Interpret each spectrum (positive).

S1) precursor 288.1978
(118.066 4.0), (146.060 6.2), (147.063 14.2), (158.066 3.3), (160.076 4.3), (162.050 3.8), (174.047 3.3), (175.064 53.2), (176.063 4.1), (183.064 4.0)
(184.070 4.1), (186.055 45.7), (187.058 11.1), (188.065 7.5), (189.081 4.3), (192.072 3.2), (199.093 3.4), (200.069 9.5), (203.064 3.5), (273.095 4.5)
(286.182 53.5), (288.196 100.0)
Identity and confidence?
Reads as calcium adduct ion (CaC17H30N+). Retention 5.4 min.

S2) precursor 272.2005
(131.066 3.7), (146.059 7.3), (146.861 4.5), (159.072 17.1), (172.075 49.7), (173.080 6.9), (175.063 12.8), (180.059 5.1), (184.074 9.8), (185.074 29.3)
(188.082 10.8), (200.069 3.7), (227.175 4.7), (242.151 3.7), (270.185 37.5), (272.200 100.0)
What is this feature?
Fragment formulas: 172.075 C11H10NO+, 146.059 C9H8NO+. Likely formula C18H25NO ([M+H]+, ion C18H26NO+). Retention 5.4 min.

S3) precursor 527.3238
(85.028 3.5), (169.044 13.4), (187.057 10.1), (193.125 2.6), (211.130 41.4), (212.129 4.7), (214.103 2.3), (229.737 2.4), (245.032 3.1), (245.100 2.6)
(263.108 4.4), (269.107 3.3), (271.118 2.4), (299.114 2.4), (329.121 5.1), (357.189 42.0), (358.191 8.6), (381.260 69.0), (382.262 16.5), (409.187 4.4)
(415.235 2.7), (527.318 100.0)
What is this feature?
Neutral losses: C6H10O4 to 381.260. Likely Rha-C10-C10, CCCCCCCC(CC(=O)O)OC(=O)CC(CCCCCCC)OC1OC(C)C(O)C(O)C1O or a close isomer (C26H48O9, [M+Na]+). Retention 5.4 min.
Structure candidates for C26H48O9 [M+Na]+, most likely first: Rha-C10-C10, CCCCCCCC(CC(=O)O)OC(=O)CC(CCCCCCC)OC1OC(C)C(O)C(O)C1O (0.78); something else (0.22)

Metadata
Source: Pseudomonas aeruginosa
Acquired on: microTOF LC
Study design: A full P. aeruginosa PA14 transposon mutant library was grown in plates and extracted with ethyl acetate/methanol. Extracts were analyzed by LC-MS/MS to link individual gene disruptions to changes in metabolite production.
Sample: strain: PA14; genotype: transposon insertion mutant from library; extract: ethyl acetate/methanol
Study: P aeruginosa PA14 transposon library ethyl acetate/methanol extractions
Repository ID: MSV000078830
